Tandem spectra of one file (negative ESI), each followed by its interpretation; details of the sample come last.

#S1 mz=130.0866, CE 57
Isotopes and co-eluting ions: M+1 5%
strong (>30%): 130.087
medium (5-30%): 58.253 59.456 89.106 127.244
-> Ion formula probably C6H12NO2-. This scan alone may not settle the call. tR 2.2 min.

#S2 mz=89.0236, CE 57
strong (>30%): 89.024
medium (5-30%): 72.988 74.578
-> Ion formula C3H5O3-; adduct and structure open. This scan alone may not settle the call. tR 2.2 min.

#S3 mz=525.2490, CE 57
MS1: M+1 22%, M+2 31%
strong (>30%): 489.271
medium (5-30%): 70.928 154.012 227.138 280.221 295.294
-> Ion C25H38ClN4O6-, likely [M+Cl]- of C25H38N4O6; structure open. Another ion of the same compound would help confirm this. tR 2.2 min.
Fragment ions: 489.271 C25H37N4O6- (loss of HCl); 280.221 C12H30N3O4-; 227.138 C11H19N2O3-

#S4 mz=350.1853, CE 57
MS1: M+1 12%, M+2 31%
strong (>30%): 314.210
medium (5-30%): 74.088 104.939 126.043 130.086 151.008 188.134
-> Ion formula probably C15H29ClN3O4-. This scan alone may not settle the call. tR 2.2 min.

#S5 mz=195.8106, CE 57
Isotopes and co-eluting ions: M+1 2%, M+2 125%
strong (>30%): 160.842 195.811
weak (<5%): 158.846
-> Likely inorganic or metal-containing ion. This scan alone may not settle the call. tR 2.2 min.

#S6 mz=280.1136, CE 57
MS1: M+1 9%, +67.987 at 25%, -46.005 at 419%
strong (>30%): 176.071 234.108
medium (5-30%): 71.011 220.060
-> Ion formula probably C12H15N4O4-. The selected precursor is its M+1 isotope peak. tR 2.2 min.

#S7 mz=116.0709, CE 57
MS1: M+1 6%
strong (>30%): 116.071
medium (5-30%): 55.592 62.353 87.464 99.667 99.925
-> Ion formula C5H10NO2-; adduct and structure open. This scan alone may not settle the call. tR 2.2 min.

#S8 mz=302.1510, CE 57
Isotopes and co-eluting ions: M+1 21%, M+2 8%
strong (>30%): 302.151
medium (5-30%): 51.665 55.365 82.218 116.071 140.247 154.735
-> Ion formula probably C16H20N3O3-. This scan alone may not settle the call. tR 2.2 min.

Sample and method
Acquired on: Thermo Q Exactive HF hybrid Orbitrap
Dose: 20 µM
Run type: medium control
Treatment: Piroxicam
Material: bacterial growth medium
Medium: Brain Heart Infusion
This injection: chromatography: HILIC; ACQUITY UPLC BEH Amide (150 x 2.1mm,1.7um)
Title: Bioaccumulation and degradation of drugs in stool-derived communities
